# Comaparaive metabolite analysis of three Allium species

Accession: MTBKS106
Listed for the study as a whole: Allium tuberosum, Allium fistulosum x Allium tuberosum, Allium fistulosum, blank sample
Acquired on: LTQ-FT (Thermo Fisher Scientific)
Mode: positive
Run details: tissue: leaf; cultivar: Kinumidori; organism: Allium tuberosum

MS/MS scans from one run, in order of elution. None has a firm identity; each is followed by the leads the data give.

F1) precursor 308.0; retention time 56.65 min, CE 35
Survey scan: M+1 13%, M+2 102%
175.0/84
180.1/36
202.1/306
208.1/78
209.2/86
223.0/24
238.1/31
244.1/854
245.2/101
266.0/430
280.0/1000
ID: Reads as inorganic or metal-containing ion. This scan alone may not settle the call.

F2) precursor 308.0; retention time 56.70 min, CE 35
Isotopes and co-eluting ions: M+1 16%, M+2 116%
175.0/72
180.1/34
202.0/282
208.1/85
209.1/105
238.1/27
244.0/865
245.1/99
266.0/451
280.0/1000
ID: Reads as inorganic or metal-containing ion. This scan alone may not settle the call.

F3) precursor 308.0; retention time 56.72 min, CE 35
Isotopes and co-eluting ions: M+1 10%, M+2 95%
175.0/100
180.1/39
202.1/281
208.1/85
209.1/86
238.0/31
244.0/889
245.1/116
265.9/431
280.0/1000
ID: Reads as inorganic or metal-containing ion. This scan alone may not settle the call.

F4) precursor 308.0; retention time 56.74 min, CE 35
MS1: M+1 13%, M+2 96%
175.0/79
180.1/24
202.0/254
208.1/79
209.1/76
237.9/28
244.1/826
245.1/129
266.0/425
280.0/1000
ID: Reads as inorganic or metal-containing ion. This scan alone may not settle the call.

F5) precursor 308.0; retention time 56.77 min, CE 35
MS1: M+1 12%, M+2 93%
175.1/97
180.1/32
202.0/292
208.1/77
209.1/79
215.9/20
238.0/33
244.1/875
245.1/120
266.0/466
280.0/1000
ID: Reads as inorganic or metal-containing ion. This scan alone may not settle the call.

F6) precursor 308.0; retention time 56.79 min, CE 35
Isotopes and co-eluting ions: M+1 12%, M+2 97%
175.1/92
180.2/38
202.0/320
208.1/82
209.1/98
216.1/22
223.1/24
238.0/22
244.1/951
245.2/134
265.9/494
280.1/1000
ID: Reads as inorganic or metal-containing ion. This scan alone may not settle the call.

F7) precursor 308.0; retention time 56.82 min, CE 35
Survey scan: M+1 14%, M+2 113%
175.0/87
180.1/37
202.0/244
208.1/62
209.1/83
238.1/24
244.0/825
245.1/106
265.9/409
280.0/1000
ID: Reads as inorganic or metal-containing ion. This scan alone may not settle the call.

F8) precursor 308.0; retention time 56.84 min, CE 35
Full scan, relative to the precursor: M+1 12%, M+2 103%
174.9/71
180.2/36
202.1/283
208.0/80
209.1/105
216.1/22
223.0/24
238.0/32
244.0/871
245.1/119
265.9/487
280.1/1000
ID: Reads as inorganic or metal-containing ion. This scan alone may not settle the call.

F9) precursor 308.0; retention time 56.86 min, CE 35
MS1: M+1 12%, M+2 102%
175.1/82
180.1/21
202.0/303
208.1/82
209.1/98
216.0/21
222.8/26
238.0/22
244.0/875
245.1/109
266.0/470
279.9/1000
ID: Reads as inorganic or metal-containing ion. This scan alone may not settle the call.

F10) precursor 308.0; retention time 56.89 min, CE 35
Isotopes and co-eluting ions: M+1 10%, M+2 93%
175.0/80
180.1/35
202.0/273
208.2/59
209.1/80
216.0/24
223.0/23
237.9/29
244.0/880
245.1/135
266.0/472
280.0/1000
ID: Reads as inorganic or metal-containing ion. This scan alone may not settle the call.

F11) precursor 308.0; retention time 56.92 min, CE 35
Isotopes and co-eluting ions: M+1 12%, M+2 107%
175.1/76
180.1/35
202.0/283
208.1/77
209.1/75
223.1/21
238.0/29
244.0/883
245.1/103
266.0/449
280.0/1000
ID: Reads as inorganic or metal-containing ion. This scan alone may not settle the call.

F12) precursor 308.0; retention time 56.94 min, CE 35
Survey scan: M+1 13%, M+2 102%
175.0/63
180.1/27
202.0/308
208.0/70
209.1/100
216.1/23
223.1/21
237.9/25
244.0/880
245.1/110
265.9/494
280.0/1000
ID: Reads as inorganic or metal-containing ion. This scan alone may not settle the call.

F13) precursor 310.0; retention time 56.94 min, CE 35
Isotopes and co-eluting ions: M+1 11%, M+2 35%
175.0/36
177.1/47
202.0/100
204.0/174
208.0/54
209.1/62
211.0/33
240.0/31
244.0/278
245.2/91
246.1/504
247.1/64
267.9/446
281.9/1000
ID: Reads as nickel adduct ion (NiC4H16N2O8S+).

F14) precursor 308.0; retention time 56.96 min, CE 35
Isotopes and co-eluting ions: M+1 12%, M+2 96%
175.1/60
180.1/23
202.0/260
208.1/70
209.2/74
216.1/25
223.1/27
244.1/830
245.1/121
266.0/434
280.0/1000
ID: Reads as inorganic or metal-containing ion. This scan alone may not settle the call.

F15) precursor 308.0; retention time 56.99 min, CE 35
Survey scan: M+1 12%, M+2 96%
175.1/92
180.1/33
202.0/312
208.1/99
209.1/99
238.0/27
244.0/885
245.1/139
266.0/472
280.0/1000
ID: Reads as inorganic or metal-containing ion. This scan alone may not settle the call.
